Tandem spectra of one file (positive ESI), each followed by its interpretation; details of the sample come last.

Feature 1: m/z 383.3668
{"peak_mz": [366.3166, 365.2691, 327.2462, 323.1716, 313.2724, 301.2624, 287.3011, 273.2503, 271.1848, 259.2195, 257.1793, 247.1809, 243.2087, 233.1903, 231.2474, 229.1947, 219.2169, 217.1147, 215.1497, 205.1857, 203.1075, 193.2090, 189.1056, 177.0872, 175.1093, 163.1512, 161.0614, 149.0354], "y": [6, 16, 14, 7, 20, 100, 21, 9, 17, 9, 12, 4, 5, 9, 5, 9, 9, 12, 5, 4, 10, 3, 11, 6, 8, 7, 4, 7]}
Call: Ion formula C28H47+; adduct and structure open. A better scan would help confirm this. Much of the strong signal is not assigned to this ion. RT = 4431 s

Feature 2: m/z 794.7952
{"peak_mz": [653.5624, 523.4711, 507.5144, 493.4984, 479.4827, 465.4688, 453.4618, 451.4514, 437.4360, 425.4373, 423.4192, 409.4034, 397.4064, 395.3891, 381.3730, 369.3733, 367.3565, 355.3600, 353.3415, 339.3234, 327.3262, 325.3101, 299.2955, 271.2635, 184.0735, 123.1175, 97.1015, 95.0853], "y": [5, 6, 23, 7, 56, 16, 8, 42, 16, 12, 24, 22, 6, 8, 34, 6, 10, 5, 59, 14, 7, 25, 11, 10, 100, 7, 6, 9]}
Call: By mass alone: 97.1015 C7H13+, 95.0853 C7H11+. RT = 4406 s

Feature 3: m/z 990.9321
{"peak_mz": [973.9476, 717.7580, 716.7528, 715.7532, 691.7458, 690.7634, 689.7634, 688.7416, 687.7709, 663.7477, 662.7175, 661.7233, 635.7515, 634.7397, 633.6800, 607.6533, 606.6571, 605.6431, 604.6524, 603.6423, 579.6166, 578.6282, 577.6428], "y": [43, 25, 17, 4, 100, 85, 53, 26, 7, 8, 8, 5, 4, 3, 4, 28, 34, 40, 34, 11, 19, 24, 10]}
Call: Tentative composition C63H122NO6+. What was isolated is the M+2 isotope of that ion. RT = 4417 s

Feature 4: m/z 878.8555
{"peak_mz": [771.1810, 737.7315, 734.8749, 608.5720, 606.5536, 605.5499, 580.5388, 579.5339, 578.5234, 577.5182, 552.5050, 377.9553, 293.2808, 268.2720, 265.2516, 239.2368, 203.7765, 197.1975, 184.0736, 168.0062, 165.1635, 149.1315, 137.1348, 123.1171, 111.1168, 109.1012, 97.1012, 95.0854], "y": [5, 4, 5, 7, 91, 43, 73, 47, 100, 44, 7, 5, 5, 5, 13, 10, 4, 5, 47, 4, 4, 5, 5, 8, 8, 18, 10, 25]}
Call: By mass alone: 123.1171 C9H15+, 111.1168 C8H15+, 109.1012 C8H13+, 97.1012 C7H13+, 95.0854 C7H11+. RT = 4398 s

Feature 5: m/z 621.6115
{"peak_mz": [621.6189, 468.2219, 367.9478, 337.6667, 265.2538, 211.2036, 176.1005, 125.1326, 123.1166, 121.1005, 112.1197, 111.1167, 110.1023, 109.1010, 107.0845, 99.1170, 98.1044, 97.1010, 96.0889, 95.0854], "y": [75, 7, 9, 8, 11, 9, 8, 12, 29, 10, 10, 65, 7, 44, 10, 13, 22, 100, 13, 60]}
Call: By mass alone: 125.1326 C9H17+, 123.1166 C9H15+, 111.1167 C8H15+, 109.1010 C8H13+, 99.1170 C7H15+, 97.1010 C7H13+, 95.0854 C7H11+. RT = 4418 s

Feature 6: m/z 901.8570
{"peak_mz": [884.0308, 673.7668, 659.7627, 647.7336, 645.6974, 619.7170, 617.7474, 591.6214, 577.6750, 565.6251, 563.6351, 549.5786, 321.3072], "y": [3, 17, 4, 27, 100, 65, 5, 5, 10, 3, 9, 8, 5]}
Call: Ion formula C59H113O5+; adduct and structure open. A better scan would help confirm this. RT = 4415 s

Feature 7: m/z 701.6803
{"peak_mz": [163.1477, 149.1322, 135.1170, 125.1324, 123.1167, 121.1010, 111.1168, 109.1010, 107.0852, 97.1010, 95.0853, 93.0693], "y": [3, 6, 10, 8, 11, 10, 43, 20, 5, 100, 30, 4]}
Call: Tentative formulas, best first: C47H89O3+ 0.87. Top candidate: [M+H]+ of C47H88O3. Under C47H89O3+: assigned ions: 149.1322 C11H17+, 135.1170 C10H15+, 125.1324 C9H17+, 123.1167 C9H15+, 121.1010 C9H13+, 111.1168 C8H15+, 109.1010 C8H13+, 107.0852 C8H11+, 97.1010 C7H13+, 95.0853 C7H11+. RT = 4472 s

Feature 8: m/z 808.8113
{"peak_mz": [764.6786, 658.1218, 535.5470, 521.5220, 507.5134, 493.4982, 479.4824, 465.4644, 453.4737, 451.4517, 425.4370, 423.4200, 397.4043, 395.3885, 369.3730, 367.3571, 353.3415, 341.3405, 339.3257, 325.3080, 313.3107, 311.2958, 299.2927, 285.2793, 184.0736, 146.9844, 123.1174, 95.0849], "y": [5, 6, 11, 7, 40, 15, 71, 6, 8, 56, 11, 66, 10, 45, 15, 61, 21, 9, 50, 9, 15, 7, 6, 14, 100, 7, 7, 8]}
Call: By mass alone: 123.1174 C9H15+, 95.0849 C7H11+. RT = 4425 s

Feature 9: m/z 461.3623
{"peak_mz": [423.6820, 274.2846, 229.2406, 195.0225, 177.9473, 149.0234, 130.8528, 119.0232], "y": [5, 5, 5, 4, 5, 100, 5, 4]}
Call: Tentative composition C29H49O4+. Class: Benzene and substituted derivatives. RT = 4497 s.
Assigned peaks: 149.0234: C8H5O3+
Ranked candidates for C29H48O4 [M+H]+: 1-O-decyl 2-O-undecyl benzene-1,2-dicarboxylate, CCCCCCCCCCCOC(=O)c1ccccc1C(=O)OCCCCCCCCCC (0.17); 1-O-decyl 2-O-(9-methyldecyl) benzene-1,2-dicarboxylate, CCCCCCCCCCOC(=O)c1ccccc1C(=O)OCCCCCCCCC(C)C (0.05); 1-O-hexadecyl 2-O-(3-methylbutyl) benzene-1,2-dicarboxylate, CCCCCCCCCCCCCCCCOC(=O)c1ccccc1C(=O)OCCC(C)C (0.04); 2-O-hexan-3-yl 1-O-pentadecyl benzene-1,2-dicarboxylate, CCCCCCCCCCCCCCCOC(=O)c1ccccc1C(=O)OC(CC)CCC (0.03); 2-O-(8-methylnonyl) 1-O-undecyl benzene-1,2-dicarboxylate, CCCCCCCCCCCOC(=O)c1ccccc1C(=O)OCCCCCCCC(C)C (0.03); other (0.68)

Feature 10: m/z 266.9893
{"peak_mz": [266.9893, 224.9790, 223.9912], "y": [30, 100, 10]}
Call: Reads as inorganic or metal-containing ion. RT = 4489 s

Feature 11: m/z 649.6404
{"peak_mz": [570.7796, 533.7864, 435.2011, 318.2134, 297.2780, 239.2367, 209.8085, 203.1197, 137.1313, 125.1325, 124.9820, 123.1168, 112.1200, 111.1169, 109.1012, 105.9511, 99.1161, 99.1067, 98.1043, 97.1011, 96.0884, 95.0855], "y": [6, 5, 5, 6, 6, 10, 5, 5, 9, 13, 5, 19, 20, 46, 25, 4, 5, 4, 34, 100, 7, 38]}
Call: By mass alone: 125.1325 C9H17+, 123.1168 C9H15+, 111.1169 C8H15+, 109.1012 C8H13+, 97.1011 C7H13+, 95.0855 C7H11+. RT = 4446 s

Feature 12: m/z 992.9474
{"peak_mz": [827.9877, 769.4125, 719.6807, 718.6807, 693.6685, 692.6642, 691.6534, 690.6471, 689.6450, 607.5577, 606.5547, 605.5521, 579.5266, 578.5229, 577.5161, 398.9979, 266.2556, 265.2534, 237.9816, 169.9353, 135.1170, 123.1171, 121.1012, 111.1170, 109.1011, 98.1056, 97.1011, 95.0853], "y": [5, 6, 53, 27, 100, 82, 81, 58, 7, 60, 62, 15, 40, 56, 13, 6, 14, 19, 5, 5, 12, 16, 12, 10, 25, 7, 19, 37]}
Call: Tentative composition C63H124NO6+. What was isolated is the M+2 isotope of that ion. RT = 4454 s

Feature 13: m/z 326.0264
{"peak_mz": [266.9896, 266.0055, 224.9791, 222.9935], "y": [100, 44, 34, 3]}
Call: Tentative formulas, best first: C12H12N3O4S2+ 0.88. Top candidate: [M+H]+ of C12H11N3O4S2. Under C12H12N3O4S2+: assigned ions: 266.9896 C10H7N2O3S2+, 266.0055 C10H8N3O2S2+, 224.9791 C8H5N2O2S2+. Neutral losses: C2H4O2 to 266.0055. RT = 4491 s

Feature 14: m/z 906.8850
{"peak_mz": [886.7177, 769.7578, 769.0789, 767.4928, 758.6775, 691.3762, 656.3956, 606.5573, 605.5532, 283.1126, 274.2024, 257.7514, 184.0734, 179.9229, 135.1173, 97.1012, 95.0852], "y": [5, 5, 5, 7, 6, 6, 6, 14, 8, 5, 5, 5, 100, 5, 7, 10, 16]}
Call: By mass alone: 135.1173 C10H15+, 97.1012 C7H13+, 95.0852 C7H11+. RT = 4436 s

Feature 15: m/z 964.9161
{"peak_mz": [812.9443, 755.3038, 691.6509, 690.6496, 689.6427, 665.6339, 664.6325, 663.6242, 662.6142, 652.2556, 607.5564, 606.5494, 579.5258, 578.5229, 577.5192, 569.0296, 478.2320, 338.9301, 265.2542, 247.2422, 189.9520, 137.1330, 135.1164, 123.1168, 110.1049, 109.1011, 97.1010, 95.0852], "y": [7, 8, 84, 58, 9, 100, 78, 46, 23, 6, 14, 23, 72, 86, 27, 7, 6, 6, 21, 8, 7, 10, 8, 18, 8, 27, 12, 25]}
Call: Tentative composition C61H120NO6+. What was isolated is the M+2 isotope of that ion. RT = 4417 s

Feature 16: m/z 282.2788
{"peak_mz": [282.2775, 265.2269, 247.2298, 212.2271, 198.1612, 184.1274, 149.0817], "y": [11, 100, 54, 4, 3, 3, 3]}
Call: Tentative composition C18H36NO+. Much of the strong signal is not assigned to this ion. RT = 4454 s

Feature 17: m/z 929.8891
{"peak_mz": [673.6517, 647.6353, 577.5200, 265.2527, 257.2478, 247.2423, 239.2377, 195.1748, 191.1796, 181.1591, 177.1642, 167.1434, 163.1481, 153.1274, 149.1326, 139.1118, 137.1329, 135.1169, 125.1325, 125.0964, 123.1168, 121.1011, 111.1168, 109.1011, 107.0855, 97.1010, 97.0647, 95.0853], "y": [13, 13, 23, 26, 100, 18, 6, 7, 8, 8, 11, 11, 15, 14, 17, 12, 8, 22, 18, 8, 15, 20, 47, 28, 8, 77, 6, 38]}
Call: Likely formula C61H116O5 ([M+H]+, ion C61H117O5+). RT = 4442 s.
Assigned peaks: 95.0853: C7H11+; 97.0647: C6H9O+; 97.1010: C7H13+; 107.0855: C8H11+; 109.1011: C8H13+; 111.1168: C8H15+; 121.1011: C9H13+; 123.1168: C9H15+; 125.0964: C8H13O+; 125.1325: C9H17+; 135.1169: C10H15+; 137.1329: C10H17+; 139.1118: C9H15O+; 149.1326: C11H17+; 153.1274: C10H17O+; 163.1481: C12H19+; 167.1434: C11H19O+; 177.1642: C13H21+; 181.1591: C12H21O+; 191.1796: C14H23+; 195.1748: C13H23O+; 239.2377: C16H31O+; 247.2423: C18H31+; 257.2478: C16H33O2+; 265.2527: C18H33O+; 577.5200: C37H69O4+; 647.6353: C43H83O3+; 673.6517: C45H85O3+

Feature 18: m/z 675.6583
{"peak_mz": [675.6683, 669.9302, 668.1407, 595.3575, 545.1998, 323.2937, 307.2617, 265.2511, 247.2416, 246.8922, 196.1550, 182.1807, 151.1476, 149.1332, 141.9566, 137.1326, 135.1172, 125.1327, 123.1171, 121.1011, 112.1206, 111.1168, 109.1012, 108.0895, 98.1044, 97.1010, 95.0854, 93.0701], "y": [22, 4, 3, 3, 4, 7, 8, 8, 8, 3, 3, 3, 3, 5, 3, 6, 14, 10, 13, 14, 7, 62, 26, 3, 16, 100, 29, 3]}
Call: By mass alone: 137.1326 C10H17+, 135.1172 C10H15+, 125.1327 C9H17+, 123.1171 C9H15+, 121.1011 C9H13+, 111.1168 C8H15+, 109.1012 C8H13+, 97.1010 C7H13+, 95.0854 C7H11+. RT = 4448 s

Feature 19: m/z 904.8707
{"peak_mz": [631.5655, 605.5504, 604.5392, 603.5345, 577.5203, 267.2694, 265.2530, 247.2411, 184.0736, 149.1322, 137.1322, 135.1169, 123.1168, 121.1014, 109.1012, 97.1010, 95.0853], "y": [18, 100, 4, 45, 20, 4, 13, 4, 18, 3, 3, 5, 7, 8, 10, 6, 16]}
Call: Tentative composition C58H114NO5+. RT = 4399 s.
Assigned peaks: 95.0853: C7H11+; 97.1010: C7H13+; 109.1012: C8H13+; 121.1014: C9H13+; 123.1168: C9H15+; 135.1169: C10H15+; 184.0736: C9H12O4+•; 265.2530: C18H33O+; 577.5203: C37H69O4+; 605.5504: C39H73O4+

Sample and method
Organism or sample type: Homo sapiens
MS platform: LTQ Orbitrap Velos
Run details: material: Calu-3 2B4 cells; time: 3 hours; method: lipidomics, positive mode; treatment: MERS-CoV delta4b mutant infection
Title: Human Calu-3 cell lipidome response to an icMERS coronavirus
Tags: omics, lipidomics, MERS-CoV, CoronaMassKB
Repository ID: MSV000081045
